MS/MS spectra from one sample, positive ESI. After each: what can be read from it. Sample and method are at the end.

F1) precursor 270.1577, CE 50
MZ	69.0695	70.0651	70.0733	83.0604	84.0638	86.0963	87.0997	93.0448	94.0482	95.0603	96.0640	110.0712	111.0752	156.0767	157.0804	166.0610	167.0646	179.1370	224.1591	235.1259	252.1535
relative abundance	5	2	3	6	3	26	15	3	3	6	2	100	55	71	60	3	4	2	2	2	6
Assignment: Fragments with one fitting formula: 156.0767 C6H10N3O2+, 110.0712 C5H8N3+, 95.0603 C5H7N2+, 86.0963 C5H12N+, 83.0604 C4H7N2+, 69.0695 C5H9+. No formula scored well. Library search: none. The spectrum may be mixed. Retention time: 620 s.

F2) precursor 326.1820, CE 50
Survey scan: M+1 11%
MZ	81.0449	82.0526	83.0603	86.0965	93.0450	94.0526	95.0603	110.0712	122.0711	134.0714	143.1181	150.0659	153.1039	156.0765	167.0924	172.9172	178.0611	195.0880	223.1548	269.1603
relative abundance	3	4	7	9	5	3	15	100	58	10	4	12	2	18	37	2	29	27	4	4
ion	-	-	C4H7N2+	C5H12N+	C5H5N2+	-	C5H7N2+	C5H8N3+	C6H8N3+	C7H8N3+	-	C7H8N3O+	-	C6H10N3O2+	C7H11N4O+	-	C8H8N3O2+	C8H11N4O2+	C11H19N4O+	C12H21N4O3+ (C2H3NO lost)
Assignment: [M+H]+ of C14H23N5O4; a weak lead is CCC(C)C(NC(=O)C(Cc1cnc[nH]1)NC(=O)CN)C(=O)O or something close to it. Likely class: Polypeptides. Retention time: 618 s.
Chance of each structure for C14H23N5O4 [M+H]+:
CC(C)CC(NC(=O)C(Cc1cnc[nH]1)NC(=O)CN)C(=O)O (0.11)
CCC(C)C(NC(=O)C(Cc1cnc[nH]1)NC(=O)CN)C(=O)O (0.07)
not listed (0.82)

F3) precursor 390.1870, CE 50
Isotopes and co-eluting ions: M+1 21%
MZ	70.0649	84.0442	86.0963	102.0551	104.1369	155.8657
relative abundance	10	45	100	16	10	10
ion	C4H8N+	C4H6NO+	C5H12N+	C4H8NO2+	-	-
Assignment: Ion C16H28N3O8+, likely [M+H]+ of C16H27N3O8; structure open. Retention time: 619 s.
Chance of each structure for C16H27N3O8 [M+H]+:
Leu-Glu-Glu, CC(C)CC(N)C(=O)NC(CCC(=O)O)C(=O)NC(CCC(=O)O)C(=O)O (0.17)
Ile-Glu-Glu, CCC(C)C(N)C(=O)NC(CCC(=O)O)C(=O)NC(CCC(=O)O)C(=O)O (0.08)
not listed (0.75)

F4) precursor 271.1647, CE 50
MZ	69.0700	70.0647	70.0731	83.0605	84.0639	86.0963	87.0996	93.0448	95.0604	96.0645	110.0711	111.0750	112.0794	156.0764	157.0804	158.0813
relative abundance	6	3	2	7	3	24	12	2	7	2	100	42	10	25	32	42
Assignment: Fragments with one fitting formula: 158.0813 C7H12NO3+, 110.0711 C5H8N3+, 95.0604 C5H7N2+, 86.0963 C5H12N+, 83.0605 C4H7N2+, 69.0700 C5H9+. No formula scored well. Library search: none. Retention time: 619 s.

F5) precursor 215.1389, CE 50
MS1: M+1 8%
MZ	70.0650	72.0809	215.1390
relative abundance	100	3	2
ion	C4H8N+	-	precursor
Assignment: [M+H]+ of C10H18N2O3; probably H-Pro-Val-OH, CC(C)C(NC(=O)C1CCCN1)C(=O)O or a near isomer. Likely class: Carboxylic acids and derivatives. Retention time: 619 s.
Chance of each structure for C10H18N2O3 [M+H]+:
H-Pro-Val-OH, CC(C)C(NC(=O)C1CCCN1)C(=O)O (0.78)
not listed (0.22)

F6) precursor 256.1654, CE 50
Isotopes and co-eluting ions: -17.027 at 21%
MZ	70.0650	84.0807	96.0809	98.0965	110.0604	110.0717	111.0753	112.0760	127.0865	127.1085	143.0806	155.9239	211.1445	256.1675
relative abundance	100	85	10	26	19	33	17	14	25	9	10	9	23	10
ion	C4H8N+	C5H10N+	C6H10N+	C6H12N+	C6H8NO+	C5H8N3+	-	C6H10NO+	C6H11N2O+	-	C6H11N2O2+	-	C11H19N2O2+ (CH3NO lost)	precursor
Assignment: Best ion formula, uncertain: C12H22N3O3+. Retention time: 618 s.

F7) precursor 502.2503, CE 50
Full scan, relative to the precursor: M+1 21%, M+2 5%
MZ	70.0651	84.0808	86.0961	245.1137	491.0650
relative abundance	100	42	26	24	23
ion	C4H8N+	C5H10N+	C5H12N+	C10H17N2O5+	-
Assignment: Ion C21H36N5O9+, likely [M+H]+ of C21H35N5O9; structure open. A better scan would help confirm this. Retention time: 622 s.

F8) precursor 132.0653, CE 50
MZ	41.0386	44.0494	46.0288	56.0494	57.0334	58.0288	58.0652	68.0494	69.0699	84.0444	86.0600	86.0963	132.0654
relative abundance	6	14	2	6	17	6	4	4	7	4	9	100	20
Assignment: The ion is C5H10NO3+. Much of the strong signal is not assigned to this ion. The spectrum may be mixed. Retention time: 621 s.

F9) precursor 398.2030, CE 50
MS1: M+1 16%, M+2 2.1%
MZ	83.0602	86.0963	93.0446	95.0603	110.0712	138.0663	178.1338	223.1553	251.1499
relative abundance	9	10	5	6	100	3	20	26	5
ion	C4H7N2+	C5H12N+	C5H5N2+	C5H7N2+	C5H8N3+	-	C10H16N3+	C11H19N4O+	C12H19N4O2+
Assignment: [M+H]+ of C17H27N5O6; a weak lead is CCC(C)C(NC(=O)C(N)Cc1cnc[nH]1)C(=O)NC(CCC(=O)O)C(=O)O or something close to it. Likely class: Polypeptides. Retention time: 620 s.
Chance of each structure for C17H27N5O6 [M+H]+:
CCC(C)C(NC(=O)C(N)Cc1cnc[nH]1)C(=O)NC(CCC(=O)O)C(=O)O (0.40)
CC(C)CC(NC(=O)C(N)Cc1cnc[nH]1)C(=O)NC(CCC(=O)O)C(=O)O (0.08)
not listed (0.52)

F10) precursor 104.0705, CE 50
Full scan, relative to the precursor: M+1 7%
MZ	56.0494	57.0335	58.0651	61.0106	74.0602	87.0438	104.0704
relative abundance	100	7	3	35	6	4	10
ion	C3H6N+ (CH4O2 lost)	C3H5O+ (CH5NO lost)	-	-	C3H8NO+ (CH2O lost)	-	precursor
Assignment: Ion C4H10NO2+, likely [M+H]+ of C4H9NO2; structure open. Retention time: 619 s.
Chance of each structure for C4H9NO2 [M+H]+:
(3-aminooxetan-3-yl)methanol, NC1(CO)COC1 (0.11)
not listed (0.89)

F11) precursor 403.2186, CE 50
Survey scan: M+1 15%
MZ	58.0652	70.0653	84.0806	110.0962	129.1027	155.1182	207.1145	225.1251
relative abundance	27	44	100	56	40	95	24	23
ion	C3H8N+	C4H8N+	C5H10N+	C7H12N+	C6H13N2O+	C8H15N2O+	-	C14H15N3+•
Assignment: Ion C17H31N4O7+, likely [M+H]+ of C17H30N4O7; structure open. A better scan would help confirm this. Retention time: 619 s.

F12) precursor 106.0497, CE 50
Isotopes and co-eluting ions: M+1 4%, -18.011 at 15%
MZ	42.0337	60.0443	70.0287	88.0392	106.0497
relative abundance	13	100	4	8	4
ion	C2H4N+ (CH2O2 + H2O lost)	C2H6NO+ (CH2O2 lost)	-	C3H6NO2+ (H2O lost)	precursor
Assignment: Likely SERINE, NC(CO)C(=O)O (C3H7NO3, [M+H]+). Likely class: Carboxylic acids and derivatives. Retention time: 620 s.
Chance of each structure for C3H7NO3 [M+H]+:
SERINE, NC(CO)C(=O)O (0.72)
not listed (0.28)

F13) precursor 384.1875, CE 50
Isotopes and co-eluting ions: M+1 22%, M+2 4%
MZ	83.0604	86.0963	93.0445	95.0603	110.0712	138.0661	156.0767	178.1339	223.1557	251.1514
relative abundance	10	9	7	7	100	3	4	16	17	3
ion	C4H7N2+	C5H12N+	C5H5N2+	C5H7N2+	C5H8N3+	-	-	C10H16N3+	C11H19N4O+	-
Assignment: [M+H]+ of C16H25N5O6; a weak lead is CC(C)CC(NC(=O)C(N)Cc1cnc[nH]1)C(=O)NC(CC(=O)O)C(=O)O or something close to it. Likely class: Polypeptides. Retention time: 618 s.
Chance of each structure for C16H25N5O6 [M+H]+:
CC(C)CC(NC(=O)C(N)Cc1cnc[nH]1)C(=O)NC(CC(=O)O)C(=O)O (0.11)
CCC(C)C(NC(=O)C(N)Cc1cnc[nH]1)C(=O)NC(CC(=O)O)C(=O)O (0.06)
not listed (0.83)

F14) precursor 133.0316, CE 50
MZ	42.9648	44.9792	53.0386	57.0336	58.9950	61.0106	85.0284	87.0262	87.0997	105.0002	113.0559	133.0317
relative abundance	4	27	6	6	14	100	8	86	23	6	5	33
ion	-	CHS+ (C4H8O2 lost)	C4H5+ (CH4O2S lost)	C3H5O+ (C2H4OS lost)	C2H3S+ (C3H6O2 lost)	C2H5S+ (C3H4O2 lost)	C4H5O2+ (CH4S lost)	C4H7S+ (CH2O2 lost)	-	C3H5O2S+ (C2H4 lost)	-	precursor
Assignment: Ion C5H9O2S+, likely [M+H]+ of C5H8O2S; structure open. The spectrum may be mixed. Retention time: 621 s.
Chance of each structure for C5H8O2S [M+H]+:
3-methylsulfanyloxolan-2-one, CSC1CCOC1=O (0.19)
not listed (0.81)

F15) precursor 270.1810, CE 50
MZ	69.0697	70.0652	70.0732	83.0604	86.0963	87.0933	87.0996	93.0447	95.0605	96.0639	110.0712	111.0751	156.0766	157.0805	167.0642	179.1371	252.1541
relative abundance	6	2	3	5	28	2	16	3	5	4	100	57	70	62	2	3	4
ion	C5H9+	-	-	C4H7N2+	C5H12N+	-	-	-	C5H7N2+	-	C5H8N3+	-	C6H10N3O2+	-	-	-	-
Assignment: The ion is C13H24N3O3+. Likely class: Carboxylic acids and derivatives. A better scan would help confirm this. The spectrum may be mixed. Retention time: 619 s.

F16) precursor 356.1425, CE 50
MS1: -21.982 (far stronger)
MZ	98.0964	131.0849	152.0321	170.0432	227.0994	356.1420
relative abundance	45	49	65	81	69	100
ion	C6H12N+	C10H11+	C5H7NNaO3+	-	C8H16N2NaO4+	precursor
Assignment: Ion C13H23N3NaO7+, likely [M+Na]+ of C13H23N3O7; structure open. Retention time: 620 s.

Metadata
Species: Escherichia coli
Acquired on: Thermo Orbitrap Exploris 240
Time: 0 h
Strain: clinical isolate
Dose: 4x MIC
Material: culture supernatant
Title: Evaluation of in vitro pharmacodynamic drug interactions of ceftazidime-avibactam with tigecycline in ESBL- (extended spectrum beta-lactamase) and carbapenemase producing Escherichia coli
